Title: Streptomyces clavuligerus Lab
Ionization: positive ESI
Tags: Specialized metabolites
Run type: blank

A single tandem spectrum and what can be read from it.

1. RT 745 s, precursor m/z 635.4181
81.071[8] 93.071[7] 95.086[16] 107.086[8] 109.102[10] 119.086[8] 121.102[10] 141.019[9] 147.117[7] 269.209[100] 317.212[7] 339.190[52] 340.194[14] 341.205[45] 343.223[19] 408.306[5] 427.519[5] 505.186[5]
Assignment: Small ions: 147.117 C11H15+, 141.019 C6H5O4+, 121.102 C9H13+, 119.086 C9H11+, 109.102 C8H13+, 107.086 C8H11+. No formula scored well. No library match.
